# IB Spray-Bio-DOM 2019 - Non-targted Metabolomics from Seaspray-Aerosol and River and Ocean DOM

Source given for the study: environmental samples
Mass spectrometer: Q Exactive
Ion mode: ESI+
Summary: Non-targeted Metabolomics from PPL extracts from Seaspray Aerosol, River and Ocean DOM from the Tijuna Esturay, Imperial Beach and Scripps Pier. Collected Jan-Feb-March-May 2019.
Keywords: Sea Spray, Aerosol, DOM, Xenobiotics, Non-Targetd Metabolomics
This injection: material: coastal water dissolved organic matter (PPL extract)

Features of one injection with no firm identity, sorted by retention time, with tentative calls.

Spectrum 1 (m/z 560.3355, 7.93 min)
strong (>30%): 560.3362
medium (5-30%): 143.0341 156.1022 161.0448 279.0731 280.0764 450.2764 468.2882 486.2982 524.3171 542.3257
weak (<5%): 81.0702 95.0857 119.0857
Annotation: Mass differences fit H2O to 542.3257. Candidate ion formulas, none certain: C28H51NO8P+ (score 0.90, explains 87%). If right, neutral C28H50NO8P, [M+H]+. Assuming C28H51NO8P+: peaks explained: 542.3257 C28H49NO7P+, 486.2982 C25H45NO6P+, 468.2882 C25H43NO5P+, 450.2764 C25H41NO4P+, 161.0448 C6H9O5+, 156.1022 C8H14NO2+, 143.0341 C6H7O4+, 119.0857 C9H11+, 95.0857 C7H11+, 81.0702 C6H9+. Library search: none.

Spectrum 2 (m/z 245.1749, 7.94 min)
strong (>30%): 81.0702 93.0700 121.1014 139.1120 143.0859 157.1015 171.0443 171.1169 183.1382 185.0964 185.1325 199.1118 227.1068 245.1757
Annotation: Ion C13H25O4+, likely [M+H]+ of C13H24O4; structure open. A better scan would help confirm this.
Peaks: 81.0702 C6H9+; 93.0700 C7H9+; 121.1014 C9H13+; 139.1120 C9H15O+; 143.0859 C11H11+; 157.1015 C12H13+ (loss of CH12O4); 183.1382 C11H19O2+ (loss of C2H6O2); 245.1757 C13H25O4+ (precursor)

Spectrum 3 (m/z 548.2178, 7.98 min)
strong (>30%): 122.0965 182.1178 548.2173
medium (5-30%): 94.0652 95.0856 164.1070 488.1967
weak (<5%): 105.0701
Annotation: Small ions: 164.1070 C10H14NO+, 122.0965 C8H12N+, 95.0856 C7H11+, 94.0652 C6H8N+. Candidate ion formulas, none certain: C20H38NO16+ (score 0.45, explains 100%); C24H40NO9P2+ (score 0.39, explains 100%); C33H30N3O5+ (score 0.11, explains 100%). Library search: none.

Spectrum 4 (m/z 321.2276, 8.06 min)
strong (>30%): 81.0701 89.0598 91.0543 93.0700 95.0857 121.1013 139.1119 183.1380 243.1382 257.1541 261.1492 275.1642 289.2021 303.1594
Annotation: Ion C16H33O6+, likely [M+H]+ of C16H32O6; structure open.
Peaks: 81.0701 C6H9+; 89.0598 C4H9O2+; 91.0543 C7H7+; 93.0700 C7H9+; 95.0857 C7H11+; 121.1013 C9H13+; 139.1119 C9H15O+; 289.2021 C15H29O5+ (loss of CH4O)

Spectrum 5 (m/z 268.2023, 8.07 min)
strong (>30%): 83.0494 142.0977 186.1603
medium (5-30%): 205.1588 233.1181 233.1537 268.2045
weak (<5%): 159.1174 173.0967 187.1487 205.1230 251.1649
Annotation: Ion formula probably C14H26N3O2+.
Peaks: 83.0494 C5H7O+; 142.0977 C6H12N3O+; 186.1603 C9H20N3O+ (loss of C5H6O); 268.2045 C14H26N3O2+ (precursor)

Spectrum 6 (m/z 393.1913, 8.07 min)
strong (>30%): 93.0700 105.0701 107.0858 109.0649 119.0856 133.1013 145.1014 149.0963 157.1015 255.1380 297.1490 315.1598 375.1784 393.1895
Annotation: Ion C21H29O7+, likely [M+H]+ of C21H28O7; structure open.
Peaks: 93.0700 C7H9+; 105.0701 C8H9+; 107.0858 C8H11+; 109.0649 C7H9O+; 119.0856 C9H11+; 133.1013 C10H13+; 145.1014 C11H13+; 149.0963 C10H13O+; 157.1015 C12H13+; 255.1380 C17H19O2+; 297.1490 C19H21O3+ (loss of C2H8O4); 315.1598 C19H23O4+ (loss of C2H6O3); 393.1895 C21H29O7+ (precursor)

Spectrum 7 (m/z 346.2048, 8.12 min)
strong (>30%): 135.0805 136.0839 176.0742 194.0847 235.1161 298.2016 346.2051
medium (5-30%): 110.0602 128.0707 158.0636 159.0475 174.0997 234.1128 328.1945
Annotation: Ion formula probably C17H32NO4S+. A better scan would help confirm this.
Peaks: 110.0602 C6H8NO+; 128.0707 C6H10NO2+; 135.0805 C9H11O+; 158.0636 C7H12NOS+; 159.0475 C7H11O2S+; 176.0742 C7H14NO2S+; 194.0847 C7H16NO3S+; 235.1161 C14H19OS+; 298.2016 C16H28NO4+ (loss of CH4S); 328.1945 C17H30NO3S+ (loss of H2O); 346.2051 C17H32NO4S+ (precursor)

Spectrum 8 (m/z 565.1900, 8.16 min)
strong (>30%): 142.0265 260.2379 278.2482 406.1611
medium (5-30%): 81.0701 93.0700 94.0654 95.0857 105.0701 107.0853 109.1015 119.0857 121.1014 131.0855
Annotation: Small ions: 131.0855 C10H11+, 121.1014 C9H13+, 119.0857 C9H11+, 109.1015 C8H13+, 107.0853 C8H11+, 105.0701 C8H9+, 95.0857 C7H11+, 94.0654 C6H8N+, 93.0700 C7H9+, 81.0701 C6H9+. No confident formula. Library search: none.

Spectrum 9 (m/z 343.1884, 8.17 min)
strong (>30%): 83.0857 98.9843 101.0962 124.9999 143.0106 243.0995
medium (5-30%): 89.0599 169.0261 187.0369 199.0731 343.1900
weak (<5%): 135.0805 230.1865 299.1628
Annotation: [M+H]+ of C14H31O7P; best candidate, uncertain: bis(2-butoxyethyl) 2-hydroxyethyl phosphate, CCCCOCCOP(=O)(OCCO)OCCOCCCC. Likely class: Organic phosphoric acids and derivatives.
Structure candidates for C14H31O7P [M+H]+, most likely first: bis(2-butoxyethyl) 2-hydroxyethyl phosphate, CCCCOCCOP(=O)(OCCO)OCCOCCCC, p=0.63; CCCCOCCOCCOP(=O)(O)OCCOCCCC (in silico), p=0.05; something else, p=0.32
Peaks: 83.0857 C6H11+; 89.0599 C4H9O2+; 98.9843 H4O4P+; 101.0962 C6H13O+; 124.9999 C2H6O4P+; 135.0805 C9H11O+; 143.0106 C2H8O5P+; 169.0261 C4H10O5P+; 187.0369 C4H12O6P+; 199.0731 C6H16O5P+; 243.0995 C8H20O6P+; 299.1628 C12H28O6P+ (loss of C2H4O); 343.1900 C14H32O7P+ (precursor)

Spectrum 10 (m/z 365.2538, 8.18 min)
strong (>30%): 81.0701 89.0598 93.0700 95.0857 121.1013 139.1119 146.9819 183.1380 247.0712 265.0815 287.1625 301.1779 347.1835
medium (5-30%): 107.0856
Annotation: Ion C18H37O7+, likely [M+H]+ of C18H36O7; structure open.
Peaks: 81.0701 C6H9+; 89.0598 C4H9O2+; 93.0700 C7H9+; 95.0857 C7H11+; 107.0856 C8H11+; 121.1013 C9H13+; 139.1119 C9H15O+; 183.1380 C11H19O2+

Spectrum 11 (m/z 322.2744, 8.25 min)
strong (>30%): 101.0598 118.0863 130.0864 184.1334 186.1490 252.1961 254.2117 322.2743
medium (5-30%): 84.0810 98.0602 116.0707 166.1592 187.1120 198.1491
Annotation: Ion C20H36NO2+, likely [M+H]+ of C20H35NO2; structure open.
Peaks: 84.0810 C5H10N+; 98.0602 C5H8NO+; 101.0598 C5H9O2+; 116.0707 C5H10NO2+; 118.0863 C5H12NO2+; 130.0864 C6H12NO2+; 166.1592 C11H20N+; 184.1334 C10H18NO2+; 186.1490 C10H20NO2+; 198.1491 C11H20NO2+; 252.1961 C15H26NO2+ (loss of C5H10); 254.2117 C15H28NO2+ (loss of C5H8); 322.2743 C20H36NO2+ (precursor)

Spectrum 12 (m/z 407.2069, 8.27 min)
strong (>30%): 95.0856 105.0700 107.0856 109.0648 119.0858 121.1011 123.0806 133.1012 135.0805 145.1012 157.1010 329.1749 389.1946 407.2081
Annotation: Ion C22H31O7+, likely [M+H]+ of C22H30O7; structure open. Likely class: Prenol lipids.
Peaks: 95.0856 C7H11+; 105.0700 C8H9+; 107.0856 C8H11+; 109.0648 C7H9O+; 119.0858 C9H11+; 121.1011 C9H13+; 123.0806 C8H11O+; 133.1012 C10H13+; 135.0805 C9H11O+; 145.1012 C11H13+; 157.1010 C12H13+; 329.1749 C20H25O4+ (loss of C2H6O3); 407.2081 C22H31O7+ (precursor)

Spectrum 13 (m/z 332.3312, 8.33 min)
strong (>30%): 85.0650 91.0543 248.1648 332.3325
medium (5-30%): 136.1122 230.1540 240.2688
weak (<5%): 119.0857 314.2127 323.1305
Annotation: Ion formula probably C23H42N+.

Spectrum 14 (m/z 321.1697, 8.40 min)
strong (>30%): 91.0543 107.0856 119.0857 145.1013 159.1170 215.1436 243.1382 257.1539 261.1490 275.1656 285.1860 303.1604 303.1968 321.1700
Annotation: Ion C18H25O5+, likely [M+H]+ of C18H24O5; structure open.
Peaks: 91.0543 C7H7+; 107.0856 C8H11+; 119.0857 C9H11+; 145.1013 C11H13+; 159.1170 C12H15+; 215.1436 C15H19O+; 243.1382 C16H19O2+ (loss of C2H6O3); 257.1539 C17H21O2+ (loss of CH2O2 + H2O); 261.1490 C16H21O3+ (loss of C2H4O2); 321.1700 C18H25O5+ (precursor)

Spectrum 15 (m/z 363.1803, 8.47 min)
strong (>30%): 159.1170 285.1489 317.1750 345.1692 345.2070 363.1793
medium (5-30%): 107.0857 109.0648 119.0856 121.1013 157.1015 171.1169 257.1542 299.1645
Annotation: Ion C20H27O6+, likely [M+H]+ of C20H26O6; structure open.
Peaks: 107.0857 C8H11+; 109.0648 C7H9O+; 119.0856 C9H11+; 121.1013 C9H13+; 157.1015 C12H13+; 159.1170 C12H15+; 171.1169 C13H15+; 257.1542 C17H21O2+; 285.1489 C18H21O3+ (loss of C2H6O3); 299.1645 C19H23O3+ (loss of CH2O2 + H2O); 317.1750 C19H25O4+ (loss of CH2O2); 345.1692 C20H25O5+ (loss of H2O); 363.1793 C20H27O6+ (precursor)
